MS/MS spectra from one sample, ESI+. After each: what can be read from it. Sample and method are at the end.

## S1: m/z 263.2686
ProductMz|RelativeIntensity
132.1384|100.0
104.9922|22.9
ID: Tentative composition C14H35N2O2+. (p = 0.74). Eluted at 1813 s.
Peak formulas, by exact mass: 132.1384 = C7H18NO+

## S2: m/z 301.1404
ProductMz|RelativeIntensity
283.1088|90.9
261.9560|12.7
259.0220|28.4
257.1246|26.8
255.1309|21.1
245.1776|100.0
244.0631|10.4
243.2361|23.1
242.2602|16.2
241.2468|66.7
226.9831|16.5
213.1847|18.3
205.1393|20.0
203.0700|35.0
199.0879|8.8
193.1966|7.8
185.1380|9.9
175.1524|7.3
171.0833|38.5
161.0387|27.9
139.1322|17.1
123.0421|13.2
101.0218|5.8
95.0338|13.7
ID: Ion formula C16H22NaO4+; adduct and structure open. This ion alone may not settle the call. Some main peaks are unassigned, so the spectrum may be mixed. Eluted at 1815 s.

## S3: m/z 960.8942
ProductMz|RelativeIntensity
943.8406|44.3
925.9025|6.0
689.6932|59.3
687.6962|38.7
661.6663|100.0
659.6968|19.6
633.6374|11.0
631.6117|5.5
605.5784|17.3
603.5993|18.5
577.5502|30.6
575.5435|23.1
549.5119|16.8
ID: Tentative composition C61H118NO6+. Eluted at 1816 s.

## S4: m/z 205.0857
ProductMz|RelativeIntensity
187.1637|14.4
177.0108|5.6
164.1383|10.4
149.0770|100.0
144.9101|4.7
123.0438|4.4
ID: Tentative composition C12H13O3+. This scan alone may not settle the call. Some main peaks are unassigned, so the spectrum may be mixed. Eluted at 1810 s.

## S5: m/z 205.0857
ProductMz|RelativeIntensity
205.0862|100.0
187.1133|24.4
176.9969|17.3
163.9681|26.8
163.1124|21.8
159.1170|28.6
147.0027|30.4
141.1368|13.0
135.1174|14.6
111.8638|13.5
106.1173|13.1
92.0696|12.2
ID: Tentative composition C12H13O3+. This scan alone may not settle the call. Eluted at 1797 s.

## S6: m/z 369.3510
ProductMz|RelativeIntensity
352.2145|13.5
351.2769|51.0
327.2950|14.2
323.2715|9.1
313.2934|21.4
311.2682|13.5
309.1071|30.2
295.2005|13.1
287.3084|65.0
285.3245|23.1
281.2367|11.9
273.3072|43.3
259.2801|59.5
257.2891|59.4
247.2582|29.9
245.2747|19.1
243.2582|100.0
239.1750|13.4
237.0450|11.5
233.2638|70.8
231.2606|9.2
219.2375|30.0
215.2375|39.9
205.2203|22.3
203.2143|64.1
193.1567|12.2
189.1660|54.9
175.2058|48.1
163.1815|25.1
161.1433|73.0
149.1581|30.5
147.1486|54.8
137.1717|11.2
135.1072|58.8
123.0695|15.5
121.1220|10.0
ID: Ion formula C27H45+; adduct and structure open. This scan alone may not settle the call. Some main peaks are unassigned, so the spectrum may be mixed. Eluted at 1794 s.

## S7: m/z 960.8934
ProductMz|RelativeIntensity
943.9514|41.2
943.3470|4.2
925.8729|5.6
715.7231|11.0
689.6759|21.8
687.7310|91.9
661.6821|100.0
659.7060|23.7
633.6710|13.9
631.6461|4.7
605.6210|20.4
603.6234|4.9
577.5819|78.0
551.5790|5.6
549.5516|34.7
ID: Ion formula C61H118NO6+; adduct and structure open. This scan alone may not settle the call. Eluted at 1805 s.

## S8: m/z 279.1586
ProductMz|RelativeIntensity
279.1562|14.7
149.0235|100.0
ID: Likely formula C16H22O4 ([M+H]+, ion C16H23O4+). Likely class: Benzene and substituted derivatives. (p = 0.85). Eluted at 1819 s.
Structure candidates for C16H22O4 [M+H]+, most likely first: Dibutyl phthalate, CCCCOC(=O)c1ccccc1C(=O)OCCCC 0.32; Diisobutyl phthalate, CC(C)COC(=O)c1ccccc1C(=O)OCC(C)C 0.09; Octyl hydrogen phthalate, CCCCCCCCOC(=O)c1ccccc1C(=O)O 0.05; none of these 0.54
Peak formulas, by exact mass: 149.0235 = C8H5O3+; 279.1562 = C16H23O4+ precursor

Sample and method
Sample origin: Homo sapiens
Mass spectrometer: LTQ Orbitrap Velos
Material: hepatocarcinoma cell line cells
Method: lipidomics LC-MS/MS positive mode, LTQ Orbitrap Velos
Extract: chloroform/methanol lipid phase (MPLEx)
Time: 48 h
Treatment: Ebola virus infection
Title: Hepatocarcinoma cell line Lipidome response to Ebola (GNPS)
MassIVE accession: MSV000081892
